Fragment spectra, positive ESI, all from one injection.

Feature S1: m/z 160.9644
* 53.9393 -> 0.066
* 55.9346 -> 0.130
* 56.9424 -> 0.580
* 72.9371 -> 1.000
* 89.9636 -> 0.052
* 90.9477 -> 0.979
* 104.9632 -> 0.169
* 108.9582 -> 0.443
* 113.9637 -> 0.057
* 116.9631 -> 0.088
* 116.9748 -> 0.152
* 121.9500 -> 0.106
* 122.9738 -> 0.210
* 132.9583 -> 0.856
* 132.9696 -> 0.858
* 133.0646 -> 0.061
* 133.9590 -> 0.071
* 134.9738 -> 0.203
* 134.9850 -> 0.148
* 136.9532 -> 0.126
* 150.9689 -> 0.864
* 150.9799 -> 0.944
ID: Likely inorganic or metal-containing ion. (p = 0.80) The spectrum may be mixed. Elutes at 13.0 min. Energy setting: 40.

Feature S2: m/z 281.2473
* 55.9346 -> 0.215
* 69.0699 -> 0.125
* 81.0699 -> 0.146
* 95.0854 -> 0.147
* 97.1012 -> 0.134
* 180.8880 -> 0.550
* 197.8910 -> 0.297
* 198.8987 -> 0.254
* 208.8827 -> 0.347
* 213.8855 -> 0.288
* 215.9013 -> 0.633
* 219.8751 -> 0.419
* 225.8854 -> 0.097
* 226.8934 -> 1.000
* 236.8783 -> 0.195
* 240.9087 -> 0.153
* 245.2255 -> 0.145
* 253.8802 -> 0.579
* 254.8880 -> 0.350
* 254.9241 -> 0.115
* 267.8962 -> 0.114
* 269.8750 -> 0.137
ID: Small ions: 97.1012 C7H13+, 95.0854 C7H11+, 81.0699 C6H9+, 69.0699 C5H9+. The spectrum may be mixed. Elutes at 13.0 min. Energy setting: 40.

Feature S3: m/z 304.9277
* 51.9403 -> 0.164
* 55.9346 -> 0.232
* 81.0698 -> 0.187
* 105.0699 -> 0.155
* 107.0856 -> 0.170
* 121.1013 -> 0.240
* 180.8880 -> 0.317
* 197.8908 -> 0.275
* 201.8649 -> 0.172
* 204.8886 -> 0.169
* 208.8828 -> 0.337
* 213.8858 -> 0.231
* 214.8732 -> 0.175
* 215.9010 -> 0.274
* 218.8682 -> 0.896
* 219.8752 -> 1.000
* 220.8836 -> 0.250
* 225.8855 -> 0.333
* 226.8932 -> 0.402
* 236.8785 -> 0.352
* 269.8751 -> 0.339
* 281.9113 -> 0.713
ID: Likely inorganic or metal-containing ion. (p = 0.65) The spectrum may be mixed. Elutes at 13.0 min. Energy setting: 40.

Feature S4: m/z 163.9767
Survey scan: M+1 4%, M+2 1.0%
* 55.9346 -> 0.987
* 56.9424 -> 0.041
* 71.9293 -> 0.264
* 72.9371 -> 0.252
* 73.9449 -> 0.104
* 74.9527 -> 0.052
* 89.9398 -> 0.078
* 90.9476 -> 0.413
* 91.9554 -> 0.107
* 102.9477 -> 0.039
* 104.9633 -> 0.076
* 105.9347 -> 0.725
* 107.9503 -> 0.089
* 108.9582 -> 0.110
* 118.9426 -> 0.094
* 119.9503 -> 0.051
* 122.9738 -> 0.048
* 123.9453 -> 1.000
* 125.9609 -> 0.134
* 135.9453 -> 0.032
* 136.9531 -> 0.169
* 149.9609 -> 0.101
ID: Likely inorganic or metal-containing ion. (p = 0.80). Elutes at 13.0 min. Energy setting: 40.

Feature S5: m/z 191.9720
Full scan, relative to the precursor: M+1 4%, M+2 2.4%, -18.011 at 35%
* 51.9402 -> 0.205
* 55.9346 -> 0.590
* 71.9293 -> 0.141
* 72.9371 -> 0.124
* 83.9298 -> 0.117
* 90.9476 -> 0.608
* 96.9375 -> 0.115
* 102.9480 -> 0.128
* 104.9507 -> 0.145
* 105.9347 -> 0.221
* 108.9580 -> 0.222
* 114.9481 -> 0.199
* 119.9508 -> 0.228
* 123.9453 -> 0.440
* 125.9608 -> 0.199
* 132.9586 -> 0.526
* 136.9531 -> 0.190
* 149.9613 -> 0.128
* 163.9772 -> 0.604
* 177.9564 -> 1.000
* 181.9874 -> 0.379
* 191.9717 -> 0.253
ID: Likely inorganic or metal-containing ion. (p = 0.80). Elutes at 13.0 min. Energy setting: 40.

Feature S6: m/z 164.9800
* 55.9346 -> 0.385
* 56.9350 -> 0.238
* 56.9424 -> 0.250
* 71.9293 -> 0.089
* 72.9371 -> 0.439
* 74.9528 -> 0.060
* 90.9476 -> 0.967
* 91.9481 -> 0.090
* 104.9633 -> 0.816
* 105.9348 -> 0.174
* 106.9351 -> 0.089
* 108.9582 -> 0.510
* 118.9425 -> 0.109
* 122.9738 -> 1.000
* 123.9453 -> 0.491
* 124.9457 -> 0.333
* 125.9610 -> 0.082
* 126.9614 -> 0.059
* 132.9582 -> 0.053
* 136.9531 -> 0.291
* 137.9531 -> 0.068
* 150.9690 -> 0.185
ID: Likely inorganic or metal-containing ion. (p = 0.80) The spectrum may be mixed. Elutes at 13.0 min. Energy setting: 40.

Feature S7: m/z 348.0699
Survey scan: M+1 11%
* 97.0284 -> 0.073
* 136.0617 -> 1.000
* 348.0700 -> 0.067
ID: Likely adenosine 5'-monophosphate, Nc1ncnc2c1ncn2C1OC(COP(=O)(O)O)C(O)C1O or a close isomer (C10H14N5O7P, [M+H]+). Likely class: Purine nucleotides. (p = 0.85). Elutes at 13.0 min. Energy setting: 40.
Chance of each structure for C10H14N5O7P [M+H]+: adenosine 5'-monophosphate, Nc1ncnc2c1ncn2C1OC(COP(=O)(O)O)C(O)C1O, p=0.40; 3'-AMP, Nc1ncnc2c1ncn2C1OC(CO)C(OP(=O)(O)O)C1O, p=0.03; none of these, p=0.57
Fragment ions: 348.0700 C10H15N5O7P+ (precursor); 136.0617 C5H6N5+; 97.0284 C5H5O2+

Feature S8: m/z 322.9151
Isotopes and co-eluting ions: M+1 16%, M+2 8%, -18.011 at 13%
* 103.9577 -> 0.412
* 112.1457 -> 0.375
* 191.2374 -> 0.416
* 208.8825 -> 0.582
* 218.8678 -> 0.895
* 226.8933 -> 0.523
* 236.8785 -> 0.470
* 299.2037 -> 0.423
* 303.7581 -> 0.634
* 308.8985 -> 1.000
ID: Likely inorganic or metal-containing ion. (p = 0.65). Elutes at 13.0 min. Energy setting: 40.

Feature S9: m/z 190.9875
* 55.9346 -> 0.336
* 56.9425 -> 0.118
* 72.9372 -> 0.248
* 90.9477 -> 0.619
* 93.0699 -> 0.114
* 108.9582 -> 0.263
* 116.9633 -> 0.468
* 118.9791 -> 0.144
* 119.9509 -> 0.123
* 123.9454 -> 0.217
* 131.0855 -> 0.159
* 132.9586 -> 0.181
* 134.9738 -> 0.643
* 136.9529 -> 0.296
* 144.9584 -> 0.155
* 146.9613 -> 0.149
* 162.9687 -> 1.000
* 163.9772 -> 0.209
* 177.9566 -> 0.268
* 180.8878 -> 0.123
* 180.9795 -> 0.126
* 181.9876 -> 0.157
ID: Likely inorganic or metal-containing ion. (p = 0.65) The spectrum may be mixed. Elutes at 13.1 min. Energy setting: 40.

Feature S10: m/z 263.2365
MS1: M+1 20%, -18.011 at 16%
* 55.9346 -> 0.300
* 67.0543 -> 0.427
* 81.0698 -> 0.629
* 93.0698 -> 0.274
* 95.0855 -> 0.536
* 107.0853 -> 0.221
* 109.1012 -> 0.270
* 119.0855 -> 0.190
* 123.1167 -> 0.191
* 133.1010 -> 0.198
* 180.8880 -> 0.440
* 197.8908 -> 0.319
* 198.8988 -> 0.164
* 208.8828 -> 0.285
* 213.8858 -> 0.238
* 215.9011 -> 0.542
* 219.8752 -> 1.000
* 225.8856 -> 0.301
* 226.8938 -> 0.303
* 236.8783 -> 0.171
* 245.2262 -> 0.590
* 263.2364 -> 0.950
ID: Composition C18H31O+; not identified further. (p = 0.99). Elutes at 13.1 min. Energy setting: 40.
Fragment ions: 263.2364 C18H31O+ (precursor); 245.2262 C18H29+ (loss of H2O); 133.1010 C10H13+ (loss of C8H18O); 123.1167 C9H15+ (loss of C9H16O); 119.0855 C9H11+ (loss of C9H20O); 109.1012 C8H13+ (loss of C10H18O); 107.0853 C8H11+ (loss of C10H20O); 95.0855 C7H11+ (loss of C11H20O); 93.0698 C7H9+ (loss of C11H22O); 81.0698 C6H9+ (loss of C12H22O); 67.0543 C5H7+ (loss of C13H24O)

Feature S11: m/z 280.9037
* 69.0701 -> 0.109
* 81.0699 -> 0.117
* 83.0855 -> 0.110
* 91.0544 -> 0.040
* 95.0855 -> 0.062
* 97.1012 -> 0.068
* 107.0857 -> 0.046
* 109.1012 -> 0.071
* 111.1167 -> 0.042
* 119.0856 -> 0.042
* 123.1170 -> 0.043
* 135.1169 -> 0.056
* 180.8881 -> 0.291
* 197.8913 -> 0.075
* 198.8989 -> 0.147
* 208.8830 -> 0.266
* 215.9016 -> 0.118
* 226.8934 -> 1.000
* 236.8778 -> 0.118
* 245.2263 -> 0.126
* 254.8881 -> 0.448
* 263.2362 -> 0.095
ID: Likely inorganic or metal-containing ion. (p = 0.80) The spectrum may be mixed. Elutes at 13.1 min. Energy setting: 40.

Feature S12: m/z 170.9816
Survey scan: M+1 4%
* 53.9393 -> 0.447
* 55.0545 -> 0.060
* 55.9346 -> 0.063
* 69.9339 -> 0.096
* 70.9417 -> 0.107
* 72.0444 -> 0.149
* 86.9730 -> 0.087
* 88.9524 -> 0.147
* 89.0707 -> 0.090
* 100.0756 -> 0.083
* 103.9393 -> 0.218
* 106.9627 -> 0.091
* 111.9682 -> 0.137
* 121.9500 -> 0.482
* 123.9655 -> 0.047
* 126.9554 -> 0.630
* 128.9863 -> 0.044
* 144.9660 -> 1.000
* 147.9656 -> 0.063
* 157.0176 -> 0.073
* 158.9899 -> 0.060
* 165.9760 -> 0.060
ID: Likely inorganic or metal-containing ion. (p = 0.80). Elutes at 13.3 min. Energy setting: 40.

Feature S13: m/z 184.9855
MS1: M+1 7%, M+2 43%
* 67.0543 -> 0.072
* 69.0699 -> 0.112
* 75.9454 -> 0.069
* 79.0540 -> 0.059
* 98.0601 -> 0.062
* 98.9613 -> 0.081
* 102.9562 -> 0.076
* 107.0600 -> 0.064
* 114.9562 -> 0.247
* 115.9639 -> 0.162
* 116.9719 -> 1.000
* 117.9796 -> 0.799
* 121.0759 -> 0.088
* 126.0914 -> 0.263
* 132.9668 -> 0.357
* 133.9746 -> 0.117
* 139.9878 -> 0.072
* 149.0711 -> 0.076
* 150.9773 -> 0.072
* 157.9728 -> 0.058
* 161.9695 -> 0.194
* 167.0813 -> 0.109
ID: Likely inorganic or metal-containing ion. (p = 0.80). Elutes at 13.5 min. Energy setting: 40.

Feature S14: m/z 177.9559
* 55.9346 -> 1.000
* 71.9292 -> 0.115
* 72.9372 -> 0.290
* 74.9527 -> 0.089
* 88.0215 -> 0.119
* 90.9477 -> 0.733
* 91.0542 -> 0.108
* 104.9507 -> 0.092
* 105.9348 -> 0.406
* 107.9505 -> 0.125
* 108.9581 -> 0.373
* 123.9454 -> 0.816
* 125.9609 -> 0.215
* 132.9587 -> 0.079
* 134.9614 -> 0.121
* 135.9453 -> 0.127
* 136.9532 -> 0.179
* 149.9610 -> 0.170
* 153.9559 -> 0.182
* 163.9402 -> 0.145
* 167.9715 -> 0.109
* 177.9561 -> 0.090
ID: Likely inorganic or metal-containing ion. (p = 0.80) The spectrum may be mixed. Elutes at 13.6 min. Energy setting: 40.

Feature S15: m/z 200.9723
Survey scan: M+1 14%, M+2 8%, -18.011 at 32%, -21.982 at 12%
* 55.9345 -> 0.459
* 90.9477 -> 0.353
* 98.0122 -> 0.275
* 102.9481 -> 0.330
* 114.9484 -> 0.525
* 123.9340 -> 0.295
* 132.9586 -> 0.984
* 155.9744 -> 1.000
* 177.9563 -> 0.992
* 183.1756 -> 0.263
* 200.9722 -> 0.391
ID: Likely inorganic or metal-containing ion. (p = 0.65). Elutes at 13.6 min. Energy setting: 40.

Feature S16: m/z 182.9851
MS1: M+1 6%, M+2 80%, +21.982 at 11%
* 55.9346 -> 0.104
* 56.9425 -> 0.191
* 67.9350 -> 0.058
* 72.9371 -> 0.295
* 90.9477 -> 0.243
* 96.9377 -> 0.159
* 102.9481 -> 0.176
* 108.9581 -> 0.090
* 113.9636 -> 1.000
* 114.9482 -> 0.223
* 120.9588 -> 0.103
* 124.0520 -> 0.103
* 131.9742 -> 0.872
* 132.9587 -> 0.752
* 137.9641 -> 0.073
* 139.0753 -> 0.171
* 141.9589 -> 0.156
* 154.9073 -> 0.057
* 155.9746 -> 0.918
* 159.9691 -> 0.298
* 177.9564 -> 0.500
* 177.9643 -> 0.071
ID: Likely inorganic or metal-containing ion. (p = 0.80). Elutes at 13.7 min. Energy setting: 40.

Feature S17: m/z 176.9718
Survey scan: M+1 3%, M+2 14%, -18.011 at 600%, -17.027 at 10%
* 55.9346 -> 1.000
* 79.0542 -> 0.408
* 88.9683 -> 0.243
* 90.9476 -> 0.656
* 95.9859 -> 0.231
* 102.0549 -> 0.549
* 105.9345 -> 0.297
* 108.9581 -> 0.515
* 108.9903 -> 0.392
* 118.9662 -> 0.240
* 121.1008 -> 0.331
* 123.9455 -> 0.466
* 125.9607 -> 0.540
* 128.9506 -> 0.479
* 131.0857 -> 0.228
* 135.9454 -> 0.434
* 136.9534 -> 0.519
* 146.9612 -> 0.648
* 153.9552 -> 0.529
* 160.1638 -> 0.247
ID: Likely inorganic or metal-containing ion. (p = 0.65). Elutes at 13.8 min. Energy setting: 40.

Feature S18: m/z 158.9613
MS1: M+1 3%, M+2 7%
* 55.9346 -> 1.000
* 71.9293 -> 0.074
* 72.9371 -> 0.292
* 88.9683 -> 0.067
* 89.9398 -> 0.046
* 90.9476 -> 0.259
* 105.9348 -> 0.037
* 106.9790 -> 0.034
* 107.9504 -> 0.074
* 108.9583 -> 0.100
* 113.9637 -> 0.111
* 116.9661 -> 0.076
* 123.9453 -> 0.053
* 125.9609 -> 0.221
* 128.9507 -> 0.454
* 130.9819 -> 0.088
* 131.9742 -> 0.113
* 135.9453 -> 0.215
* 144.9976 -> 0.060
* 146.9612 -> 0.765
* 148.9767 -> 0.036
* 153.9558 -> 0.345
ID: Likely inorganic or metal-containing ion. (p = 0.80). Elutes at 13.9 min. Energy setting: 40.

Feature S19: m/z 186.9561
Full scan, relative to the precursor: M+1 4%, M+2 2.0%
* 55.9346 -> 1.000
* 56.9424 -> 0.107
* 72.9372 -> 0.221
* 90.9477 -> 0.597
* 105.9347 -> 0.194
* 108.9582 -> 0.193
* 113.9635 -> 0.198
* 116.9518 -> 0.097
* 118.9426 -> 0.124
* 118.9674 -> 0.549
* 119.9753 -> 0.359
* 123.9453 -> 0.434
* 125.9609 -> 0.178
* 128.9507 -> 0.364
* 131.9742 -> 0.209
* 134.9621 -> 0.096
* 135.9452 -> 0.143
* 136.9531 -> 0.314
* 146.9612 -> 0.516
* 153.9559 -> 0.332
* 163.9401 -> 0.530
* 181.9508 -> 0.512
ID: Likely inorganic or metal-containing ion. (p = 0.80). Elutes at 13.9 min. Energy setting: 40.

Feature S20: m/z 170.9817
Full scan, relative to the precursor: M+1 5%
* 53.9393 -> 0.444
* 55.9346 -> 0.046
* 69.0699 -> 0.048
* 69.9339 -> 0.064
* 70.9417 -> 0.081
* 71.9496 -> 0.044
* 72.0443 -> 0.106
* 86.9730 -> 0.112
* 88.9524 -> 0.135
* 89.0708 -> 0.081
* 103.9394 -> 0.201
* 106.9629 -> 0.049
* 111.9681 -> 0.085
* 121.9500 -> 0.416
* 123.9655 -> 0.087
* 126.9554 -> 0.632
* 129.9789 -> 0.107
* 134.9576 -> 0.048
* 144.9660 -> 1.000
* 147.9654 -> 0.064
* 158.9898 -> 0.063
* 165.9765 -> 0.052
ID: Likely inorganic or metal-containing ion. (p = 0.80). Elutes at 14.0 min. Energy setting: 40.

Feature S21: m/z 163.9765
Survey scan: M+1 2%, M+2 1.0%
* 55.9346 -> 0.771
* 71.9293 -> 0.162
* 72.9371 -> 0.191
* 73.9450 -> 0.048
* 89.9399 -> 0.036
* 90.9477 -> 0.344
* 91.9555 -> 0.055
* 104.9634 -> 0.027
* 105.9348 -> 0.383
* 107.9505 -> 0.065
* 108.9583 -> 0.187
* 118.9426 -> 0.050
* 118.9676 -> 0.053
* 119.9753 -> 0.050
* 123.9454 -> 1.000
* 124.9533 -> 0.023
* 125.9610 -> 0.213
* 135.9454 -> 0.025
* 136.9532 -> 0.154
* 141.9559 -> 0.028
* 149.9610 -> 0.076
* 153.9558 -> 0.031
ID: Likely inorganic or metal-containing ion. (p = 0.80). Elutes at 14.1 min. Energy setting: 40.

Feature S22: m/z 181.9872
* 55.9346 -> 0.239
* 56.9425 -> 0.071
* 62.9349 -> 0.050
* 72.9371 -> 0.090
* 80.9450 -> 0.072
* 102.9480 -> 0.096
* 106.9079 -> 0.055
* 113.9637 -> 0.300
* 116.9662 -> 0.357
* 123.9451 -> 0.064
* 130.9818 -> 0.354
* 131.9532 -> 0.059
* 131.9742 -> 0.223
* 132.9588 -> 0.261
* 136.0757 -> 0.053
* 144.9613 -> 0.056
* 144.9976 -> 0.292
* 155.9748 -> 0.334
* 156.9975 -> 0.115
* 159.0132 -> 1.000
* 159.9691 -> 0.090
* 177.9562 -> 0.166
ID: Likely inorganic or metal-containing ion. (p = 0.80) The spectrum may be mixed. Elutes at 14.1 min. Energy setting: 40.

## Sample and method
Sample origin: Homo sapiens
Mass spectrometer: Thermo Q Exactive HF-X Orbitrap
Sample metadata: method: reversed phase C18, positive mode; treatment: beta-glucan; material: monocytes (cultured cells); sample source: Cultured cells; chromatography: Reversed phase; ACQUITY UPLC BEH C18 (100 x 2.1mm,1.7um)
Project: Lactate activates trained immunity by fueling the tricarboxylic acid cycle and regulating histone lactylation
